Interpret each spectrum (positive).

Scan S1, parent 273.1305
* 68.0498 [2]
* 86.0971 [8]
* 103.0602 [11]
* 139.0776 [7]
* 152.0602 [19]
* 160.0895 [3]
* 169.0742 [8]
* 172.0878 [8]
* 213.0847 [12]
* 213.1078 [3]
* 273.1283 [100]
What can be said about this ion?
By mass alone: 68.0498 C4H6N+. tR 7.5 min.

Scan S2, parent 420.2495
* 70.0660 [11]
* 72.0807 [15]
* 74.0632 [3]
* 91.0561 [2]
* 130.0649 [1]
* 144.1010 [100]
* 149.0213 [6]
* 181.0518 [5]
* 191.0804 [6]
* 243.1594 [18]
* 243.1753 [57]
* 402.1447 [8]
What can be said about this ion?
By mass alone: 72.0807 C4H10N+, 70.0660 C4H8N+. tR 7.6 min.

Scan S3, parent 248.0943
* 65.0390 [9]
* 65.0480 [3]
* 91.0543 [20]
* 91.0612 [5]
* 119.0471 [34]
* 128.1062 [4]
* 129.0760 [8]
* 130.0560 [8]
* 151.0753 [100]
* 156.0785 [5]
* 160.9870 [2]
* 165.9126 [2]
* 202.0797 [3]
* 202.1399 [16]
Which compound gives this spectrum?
By mass alone: 91.0543 C7H7+, 65.0390 C5H5+. Possible markers: 91.0543 (benzyl or tropylium). tR 7.7 min.

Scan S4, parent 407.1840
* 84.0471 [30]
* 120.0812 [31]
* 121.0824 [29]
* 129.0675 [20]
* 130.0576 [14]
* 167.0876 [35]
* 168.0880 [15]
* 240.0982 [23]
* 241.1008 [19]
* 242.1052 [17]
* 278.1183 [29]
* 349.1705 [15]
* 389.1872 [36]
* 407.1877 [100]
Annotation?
By mass alone: 120.0812 C8H10N+. Possible markers: 120.0812 (phenylalanine immonium). tR 7.7 min.

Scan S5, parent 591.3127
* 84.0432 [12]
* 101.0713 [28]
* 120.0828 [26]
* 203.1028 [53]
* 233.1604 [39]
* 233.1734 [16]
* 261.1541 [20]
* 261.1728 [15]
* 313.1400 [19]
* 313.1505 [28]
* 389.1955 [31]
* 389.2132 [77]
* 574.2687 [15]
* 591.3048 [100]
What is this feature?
By mass alone: 101.0713 C4H9N2O+. tR 7.7 min.

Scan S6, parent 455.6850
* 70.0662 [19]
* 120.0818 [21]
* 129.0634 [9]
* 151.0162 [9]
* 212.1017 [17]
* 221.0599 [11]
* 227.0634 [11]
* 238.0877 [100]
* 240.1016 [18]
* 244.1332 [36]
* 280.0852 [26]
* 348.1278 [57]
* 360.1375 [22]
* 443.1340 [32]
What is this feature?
By mass alone: 120.0818 C8H10N+, 70.0662 C4H8N+. Possible markers: 120.0818 (phenylalanine immonium), 70.0662 (proline immonium). tR 7.7 min.

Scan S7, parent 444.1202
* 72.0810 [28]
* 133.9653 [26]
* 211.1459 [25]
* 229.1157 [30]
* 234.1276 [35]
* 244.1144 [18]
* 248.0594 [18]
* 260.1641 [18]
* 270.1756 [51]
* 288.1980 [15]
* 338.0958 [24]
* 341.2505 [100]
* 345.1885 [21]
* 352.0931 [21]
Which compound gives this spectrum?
By mass alone: 72.0810 C4H10N+. tR 7.8 min.

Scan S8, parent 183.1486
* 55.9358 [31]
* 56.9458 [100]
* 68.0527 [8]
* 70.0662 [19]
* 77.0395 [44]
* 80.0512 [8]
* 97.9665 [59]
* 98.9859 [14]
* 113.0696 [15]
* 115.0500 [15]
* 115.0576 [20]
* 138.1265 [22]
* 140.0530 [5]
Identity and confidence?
Ion formula probably C10H19N2O+. This spectrum alone may not be enough to confirm it. Much of the strong signal is not assigned to this ion. tR 7.8 min.

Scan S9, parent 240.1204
* 53.0404 [2]
* 55.0234 [8]
* 55.0583 [1]
* 68.0518 [3]
* 69.0723 [15]
* 70.0672 [1]
* 73.0644 [10] [C4H9O+]
* 120.0441 [2]
* 126.0535 [80] [C4H9NNaO2+]
* 153.0160 [4] [C5H6NaO4+ (loss of C5H13N)]
* 176.0736 [8]
* 240.1227 [100] [precursor]
What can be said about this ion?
Ion C10H19NNaO4+, likely [M+Na]+ of C10H19NO4; structure open. Likely class: Carboxylic acids and derivatives. Another ion of the same compound would help confirm this. tR 7.8 min.

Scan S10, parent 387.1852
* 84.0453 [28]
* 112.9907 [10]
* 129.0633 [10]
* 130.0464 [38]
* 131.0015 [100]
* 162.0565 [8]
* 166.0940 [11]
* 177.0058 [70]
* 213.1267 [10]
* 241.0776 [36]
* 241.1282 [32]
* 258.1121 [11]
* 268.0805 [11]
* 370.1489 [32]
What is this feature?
Precursor loses C6H10O4 to 241.1282. By mass alone: 84.0453 C4H6NO+. Possible markers: 84.0453 (glutamate or glutamine fragment). tR 7.9 min.

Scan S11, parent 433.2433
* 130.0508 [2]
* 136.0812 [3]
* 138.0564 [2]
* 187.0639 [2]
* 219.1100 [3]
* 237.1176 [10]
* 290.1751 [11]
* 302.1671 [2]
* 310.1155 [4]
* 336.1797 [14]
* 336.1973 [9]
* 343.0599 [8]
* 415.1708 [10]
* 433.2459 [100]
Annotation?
Ion formula probably C20H34N4NaO5+. Another ion of the same compound would help confirm this. tR 7.9 min.

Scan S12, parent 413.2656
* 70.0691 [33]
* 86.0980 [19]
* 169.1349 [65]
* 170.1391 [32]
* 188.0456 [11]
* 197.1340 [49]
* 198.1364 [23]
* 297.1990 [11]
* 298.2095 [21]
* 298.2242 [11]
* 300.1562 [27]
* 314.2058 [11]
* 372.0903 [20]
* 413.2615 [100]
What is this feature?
Ion C20H35N4O5+, likely [M+H]+ of C20H34N4O5; structure open. The selected precursor is its M+2 isotope peak. tR 7.9 min.

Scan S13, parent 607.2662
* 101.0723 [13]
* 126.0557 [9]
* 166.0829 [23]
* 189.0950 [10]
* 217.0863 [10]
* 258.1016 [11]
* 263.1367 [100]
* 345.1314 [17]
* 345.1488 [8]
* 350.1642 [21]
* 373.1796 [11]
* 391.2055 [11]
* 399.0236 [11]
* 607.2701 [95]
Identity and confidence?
By mass alone: 126.0557 C6H8NO2+. tR 7.9 min.

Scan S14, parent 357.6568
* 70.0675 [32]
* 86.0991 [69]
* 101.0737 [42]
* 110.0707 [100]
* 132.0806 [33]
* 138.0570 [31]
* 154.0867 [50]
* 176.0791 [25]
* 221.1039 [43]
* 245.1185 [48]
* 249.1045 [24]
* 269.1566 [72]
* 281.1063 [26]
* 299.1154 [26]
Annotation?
By mass alone: 132.0806 C9H10N+. tR 8.0 min.

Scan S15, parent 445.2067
* 70.0664 [3]
* 147.0640 [2] [C5H8N4Na+]
* 170.0517 [3]
* 214.0752 [3]
* 237.1281 [2] [C17H17O+]
* 242.0773 [5] [C9H12N3O5+]
* 249.0835 [8]
* 302.1389 [17]
* 330.1465 [3] [C17H20N3O4+]
* 341.0270 [8]
* 348.1443 [10]
* 348.1586 [17]
* 399.1704 [10]
* 445.2042 [100] [precursor]
Best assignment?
Ion formula probably C20H30N4NaO6+. Another ion of the same compound would help confirm this. tR 8.0 min.

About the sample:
Source given for the study: vinegar
Mass spectrometer: Agilent 5977B,  TripleTOF5600
Material: commercial vinegar
Title: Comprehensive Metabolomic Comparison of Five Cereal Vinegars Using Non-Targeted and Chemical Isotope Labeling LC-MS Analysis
